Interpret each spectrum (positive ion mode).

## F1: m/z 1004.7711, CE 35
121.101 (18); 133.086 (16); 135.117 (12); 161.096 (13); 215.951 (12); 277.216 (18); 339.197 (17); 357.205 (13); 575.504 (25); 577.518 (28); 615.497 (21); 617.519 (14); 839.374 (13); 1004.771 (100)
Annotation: Fragments with one fitting formula: 135.117 C10H15+, 121.101 C9H13+. Formula: undetermined. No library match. Observed at 8.2 min.

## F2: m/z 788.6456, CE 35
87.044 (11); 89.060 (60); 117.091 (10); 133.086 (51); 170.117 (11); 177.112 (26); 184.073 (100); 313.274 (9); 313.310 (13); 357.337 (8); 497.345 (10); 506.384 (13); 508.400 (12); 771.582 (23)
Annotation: Fragments with one fitting formula: 170.117 C9H16NO2+, 117.091 C6H13O2+, 89.060 C4H9O2+, 87.044 C4H7O2+. Often a marker: 89.060 (polyethylene glycol unit); isomers are possible. Formula: undetermined. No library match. The spectrum may be mixed. Observed at 8.1 min.

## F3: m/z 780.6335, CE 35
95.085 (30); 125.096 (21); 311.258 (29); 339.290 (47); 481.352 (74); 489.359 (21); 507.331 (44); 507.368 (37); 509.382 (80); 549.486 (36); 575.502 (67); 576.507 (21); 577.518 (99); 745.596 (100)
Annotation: Neutral losses: H2O + NH3 to 745.596. Fragments with one fitting formula: 125.096 C8H13O+, 95.085 C7H11+. Formula: undetermined. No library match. Observed at 8.1 min.

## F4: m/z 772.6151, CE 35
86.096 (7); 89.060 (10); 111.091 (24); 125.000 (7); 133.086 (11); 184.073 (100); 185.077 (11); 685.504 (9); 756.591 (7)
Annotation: Fragments with one fitting formula: 111.091 C6H11N2+, 89.060 C4H9O2+, 86.096 C5H12N+. Formula: undetermined. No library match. Observed at 8.1 min.

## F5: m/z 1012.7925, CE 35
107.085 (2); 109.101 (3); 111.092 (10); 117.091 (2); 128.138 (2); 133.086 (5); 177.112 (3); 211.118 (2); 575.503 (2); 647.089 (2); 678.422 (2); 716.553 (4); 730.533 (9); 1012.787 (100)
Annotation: Fragments with one fitting formula: 117.091 C6H13O2+, 111.092 C6H11N2+, 109.101 C8H13+, 107.085 C8H11+. Formula: undetermined. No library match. The spectrum may be mixed. Observed at 8.1 min.

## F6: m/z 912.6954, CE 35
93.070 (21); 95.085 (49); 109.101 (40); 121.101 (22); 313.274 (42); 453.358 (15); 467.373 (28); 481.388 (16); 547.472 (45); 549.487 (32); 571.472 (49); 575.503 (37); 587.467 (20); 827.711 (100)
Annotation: Fragments with one fitting formula: 121.101 C9H13+, 109.101 C8H13+, 95.085 C7H11+, 93.070 C7H9+. Formula: undetermined. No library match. Observed at 8.2 min.

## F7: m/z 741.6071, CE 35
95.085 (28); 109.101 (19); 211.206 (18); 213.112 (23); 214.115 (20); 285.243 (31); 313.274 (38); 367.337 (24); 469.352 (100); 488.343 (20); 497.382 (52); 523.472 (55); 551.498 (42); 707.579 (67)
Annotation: Ion formula probably C43H82NO8+. Observed at 8.2 min.

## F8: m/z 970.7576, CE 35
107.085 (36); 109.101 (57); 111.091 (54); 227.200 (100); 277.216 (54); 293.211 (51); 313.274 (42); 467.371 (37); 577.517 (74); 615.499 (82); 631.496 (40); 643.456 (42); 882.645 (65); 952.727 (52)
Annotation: Ion formula probably C59H105NO7P+. This scan alone may not settle the call. Observed at 8.1 min.
Assigned peaks: 107.085 C8H11+ | 109.101 C8H13+ | 227.200 C14H27O2+ | 277.216 C18H29O2+ | 293.211 C18H29O3+ | 313.274 C19H37O3+ | 577.517 C37H69O4+ | 631.496 C42H65NO3+• | 882.645 C54H91O7P+• | 952.727 C59H101O7P+•

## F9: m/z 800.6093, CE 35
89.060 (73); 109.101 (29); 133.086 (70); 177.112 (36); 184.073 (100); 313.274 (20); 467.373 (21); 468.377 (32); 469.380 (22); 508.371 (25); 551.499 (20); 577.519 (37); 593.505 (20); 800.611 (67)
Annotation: Fragments with one fitting formula: 109.101 C8H13+, 89.060 C4H9O2+. Often a marker: 89.060 (polyethylene glycol unit); isomers are possible. Formula: undetermined. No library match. Observed at 8.0 min.

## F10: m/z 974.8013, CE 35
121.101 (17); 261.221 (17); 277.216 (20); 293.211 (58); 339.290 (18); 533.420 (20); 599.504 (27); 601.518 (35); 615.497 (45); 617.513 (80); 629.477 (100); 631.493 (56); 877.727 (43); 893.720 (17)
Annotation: Fragments with one fitting formula: 121.101 C9H13+. Formula: undetermined. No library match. Observed at 8.1 min.

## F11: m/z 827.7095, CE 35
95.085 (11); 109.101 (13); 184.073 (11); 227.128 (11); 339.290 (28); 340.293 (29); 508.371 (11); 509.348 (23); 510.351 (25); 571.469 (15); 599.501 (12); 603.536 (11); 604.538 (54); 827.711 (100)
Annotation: Ion formula probably C48H95N2O8+. Another ion of the same compound would help confirm this. The spectrum may be mixed. Observed at 8.2 min.
Assigned peaks: 95.085 C7H11+ | 109.101 C8H13+ | 184.073 C9H12O4+• | 227.128 C12H19O4+ | 339.290 C21H39O3+ | 571.469 C32H63N2O6+ | 827.711 C48H95N2O8+ precursor

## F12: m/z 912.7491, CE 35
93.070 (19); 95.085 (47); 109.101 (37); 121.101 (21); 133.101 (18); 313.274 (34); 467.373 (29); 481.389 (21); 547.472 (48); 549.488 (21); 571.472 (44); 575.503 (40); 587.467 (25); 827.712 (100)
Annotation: Fragments with one fitting formula: 121.101 C9H13+, 109.101 C8H13+, 95.085 C7H11+, 93.070 C7H9+. Formula: undetermined. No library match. Observed at 8.2 min.

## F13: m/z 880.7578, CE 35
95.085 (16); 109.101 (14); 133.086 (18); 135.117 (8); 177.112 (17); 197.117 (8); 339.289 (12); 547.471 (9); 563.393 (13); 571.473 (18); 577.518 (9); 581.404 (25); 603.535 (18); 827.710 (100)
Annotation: Ion formula probably C53H102NO8+. The spectrum may be mixed. Observed at 8.1 min.
Assigned peaks: 95.085 C7H11+ | 109.101 C8H13+ | 135.117 C10H15+ | 197.117 C11H17O3+ | 339.289 C21H39O3+ | 547.471 C35H63O4+ | 577.518 C37H69O4+ | 603.535 C39H71O4+ | 827.710 C53H95O6+

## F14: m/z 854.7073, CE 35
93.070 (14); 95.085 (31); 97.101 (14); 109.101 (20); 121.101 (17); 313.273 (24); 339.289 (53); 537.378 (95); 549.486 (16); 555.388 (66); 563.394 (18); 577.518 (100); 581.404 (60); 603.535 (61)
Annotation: Ion formula probably C50H96NO9+. The spectrum may be mixed. Observed at 8.1 min.
Assigned peaks: 93.070 C7H9+ | 95.085 C7H11+ | 97.101 C7H13+ | 109.101 C8H13+ | 121.101 C9H13+ | 313.273 C19H37O3+ | 339.289 C21H39O3+ | 549.486 C35H65O4+ | 555.388 C31H55O8+ | 577.518 C37H69O4+ | 603.535 C39H71O4+

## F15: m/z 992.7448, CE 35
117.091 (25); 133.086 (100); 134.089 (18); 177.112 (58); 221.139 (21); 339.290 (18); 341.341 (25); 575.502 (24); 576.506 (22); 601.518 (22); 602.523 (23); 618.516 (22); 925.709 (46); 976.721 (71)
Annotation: Ion formula probably C59H104NNaO7P+. Another ion of the same compound would help confirm this. Observed at 8.1 min.
Assigned peaks: 117.091 C6H13O2+ | 339.290 C21H39O3+ | 341.341 C22H45O2+ | 575.502 C37H67O4+ | 601.518 C39H69O4+ | 976.721 C59H102NaO7P+•

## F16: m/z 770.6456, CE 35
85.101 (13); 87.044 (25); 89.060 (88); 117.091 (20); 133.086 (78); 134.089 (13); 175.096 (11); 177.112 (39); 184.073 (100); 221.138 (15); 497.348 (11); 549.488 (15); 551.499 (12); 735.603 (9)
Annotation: Fragments with one fitting formula: 117.091 C6H13O2+, 89.060 C4H9O2+, 87.044 C4H7O2+, 85.101 C6H13+. Often a marker: 89.060 (polyethylene glycol unit); isomers are possible. Formula: undetermined. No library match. The spectrum may be mixed. Observed at 8.0 min.

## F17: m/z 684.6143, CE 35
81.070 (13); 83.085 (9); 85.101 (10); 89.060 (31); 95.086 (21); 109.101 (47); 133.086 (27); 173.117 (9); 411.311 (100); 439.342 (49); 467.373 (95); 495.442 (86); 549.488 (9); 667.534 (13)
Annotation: Ion formula probably C41H82NO6+. Much of the strong signal is not assigned to this ion. The spectrum may be mixed. Observed at 8.1 min.

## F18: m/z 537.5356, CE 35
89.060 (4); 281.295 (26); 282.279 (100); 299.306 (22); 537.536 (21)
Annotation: Likely N-[2-(hexadecanoylamino)ethyl]hexadecanamide, CCCCCCCCCCCCCCCC(=O)NCCNC(=O)CCCCCCCCCCCCCCC or a close isomer (C34H68N2O2, [M+H]+). Likely class: Fatty Acyls. Observed at 8.1 min.
Ranked candidates for C34H68N2O2 [M+H]+: N-[2-(hexadecanoylamino)ethyl]hexadecanamide, CCCCCCCCCCCCCCCC(=O)NCCNC(=O)CCCCCCCCCCCCCCC (72%) | 2-hexyl-N-[2-(2-hexyldecanoylamino)ethyl]decanamide, CCCCCCCCC(CCCCCC)C(=O)NCCNC(=O)C(CCCCCC)CCCCCCCC (4%) | none of these (24%)
Assigned peaks: 281.295 C18H37N2+ | 282.279 C18H36NO+ | 299.306 C18H39N2O+ | 537.536 C34H69N2O2+ precursor

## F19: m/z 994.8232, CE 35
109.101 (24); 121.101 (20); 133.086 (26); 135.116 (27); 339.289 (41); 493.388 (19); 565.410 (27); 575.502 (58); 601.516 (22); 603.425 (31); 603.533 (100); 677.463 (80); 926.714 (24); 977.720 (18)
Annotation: Fragments with one fitting formula: 135.116 C10H15+, 121.101 C9H13+, 109.101 C8H13+. Formula: undetermined. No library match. The spectrum may be mixed. Observed at 8.2 min.

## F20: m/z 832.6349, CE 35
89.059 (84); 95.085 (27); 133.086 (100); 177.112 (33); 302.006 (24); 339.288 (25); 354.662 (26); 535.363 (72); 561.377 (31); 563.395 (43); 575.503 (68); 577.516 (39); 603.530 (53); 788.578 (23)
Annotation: Fragments with one fitting formula: 95.085 C7H11+, 89.059 C4H9O2+. Often a marker: 89.059 (polyethylene glycol unit); isomers are possible. Formula: undetermined. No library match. Observed at 8.2 min.

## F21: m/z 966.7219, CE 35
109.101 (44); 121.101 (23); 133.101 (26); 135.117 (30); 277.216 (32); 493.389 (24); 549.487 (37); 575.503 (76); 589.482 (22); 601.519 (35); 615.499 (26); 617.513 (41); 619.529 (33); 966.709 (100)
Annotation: Fragments with one fitting formula: 135.117 C10H15+, 121.101 C9H13+, 109.101 C8H13+. Formula: undetermined. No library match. The spectrum may be mixed. Observed at 8.1 min.

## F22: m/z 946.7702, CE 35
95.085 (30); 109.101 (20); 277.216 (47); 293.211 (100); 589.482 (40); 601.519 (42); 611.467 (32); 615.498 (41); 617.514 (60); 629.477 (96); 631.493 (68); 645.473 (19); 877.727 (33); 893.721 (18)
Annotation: Ion formula probably C57H104NO9+. Observed at 8.1 min.
Assigned peaks: 95.085 C7H11+ | 109.101 C8H13+ | 277.216 C18H29O2+ | 293.211 C18H29O3+ | 589.482 C37H65O5+ | 601.519 C39H69O4+ | 615.498 C39H67O5+ | 617.514 C39H69O5+ | 629.477 C39H65O6+ | 631.493 C39H67O6+ | 645.473 C39H65O7+ | 893.721 C57H97O7+

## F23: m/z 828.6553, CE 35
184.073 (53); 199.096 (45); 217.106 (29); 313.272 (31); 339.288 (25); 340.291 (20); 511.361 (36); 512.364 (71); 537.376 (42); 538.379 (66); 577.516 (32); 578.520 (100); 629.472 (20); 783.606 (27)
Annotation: Formula: undetermined. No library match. Observed at 8.1 min.

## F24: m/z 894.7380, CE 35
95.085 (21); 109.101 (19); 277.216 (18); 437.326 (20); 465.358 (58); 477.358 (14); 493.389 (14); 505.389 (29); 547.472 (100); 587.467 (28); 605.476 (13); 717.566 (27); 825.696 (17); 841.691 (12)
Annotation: Fragments with one fitting formula: 109.101 C8H13+, 95.085 C7H11+. Formula: undetermined. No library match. Observed at 8.1 min.

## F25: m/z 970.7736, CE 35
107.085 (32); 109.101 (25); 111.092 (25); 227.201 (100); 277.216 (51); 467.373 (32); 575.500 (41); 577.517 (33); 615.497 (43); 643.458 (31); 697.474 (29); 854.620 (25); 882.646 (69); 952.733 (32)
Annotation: Fragments with one fitting formula: 111.092 C6H11N2+, 109.101 C8H13+, 107.085 C8H11+. Formula: undetermined. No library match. Observed at 8.0 min.

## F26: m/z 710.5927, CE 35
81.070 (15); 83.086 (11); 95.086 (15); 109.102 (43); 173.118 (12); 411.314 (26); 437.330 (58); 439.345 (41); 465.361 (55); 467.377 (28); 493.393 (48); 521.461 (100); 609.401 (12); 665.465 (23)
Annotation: Ion formula probably C42H80NO7+. Another ion of the same compound would help confirm this. Observed at 8.2 min.

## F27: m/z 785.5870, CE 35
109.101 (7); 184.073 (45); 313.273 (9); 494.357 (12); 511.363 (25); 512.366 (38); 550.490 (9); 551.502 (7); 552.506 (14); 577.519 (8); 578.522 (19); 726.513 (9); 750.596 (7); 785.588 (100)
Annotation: Fragments with one fitting formula: 109.101 C8H13+. Formula: undetermined. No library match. The spectrum may be mixed. Observed at 8.2 min.

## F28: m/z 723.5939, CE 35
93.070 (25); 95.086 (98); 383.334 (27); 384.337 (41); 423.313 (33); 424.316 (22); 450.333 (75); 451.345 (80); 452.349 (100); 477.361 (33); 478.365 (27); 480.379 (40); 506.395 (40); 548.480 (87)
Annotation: Fragments with one fitting formula: 93.070 C7H9+. Formula: undetermined. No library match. Observed at 8.1 min.

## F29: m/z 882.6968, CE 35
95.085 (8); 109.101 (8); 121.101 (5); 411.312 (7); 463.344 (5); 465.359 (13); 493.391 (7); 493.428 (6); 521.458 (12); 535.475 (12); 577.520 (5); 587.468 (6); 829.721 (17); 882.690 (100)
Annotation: Fragments with one fitting formula: 121.101 C9H13+, 109.101 C8H13+, 95.085 C7H11+. Formula: undetermined. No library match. Observed at 8.2 min.

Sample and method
Source: Homo sapiens
Mass spectrometer: Obitrap ID-X Tribrid
Study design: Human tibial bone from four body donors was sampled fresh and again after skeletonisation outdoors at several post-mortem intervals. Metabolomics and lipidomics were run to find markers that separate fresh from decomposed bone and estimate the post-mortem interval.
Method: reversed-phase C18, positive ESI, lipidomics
Material: tibial bone
Time: 2-10 days (fresh, pre-placement)
Decomposition stage: Fresh
Clinical group: deceased body donor
Study: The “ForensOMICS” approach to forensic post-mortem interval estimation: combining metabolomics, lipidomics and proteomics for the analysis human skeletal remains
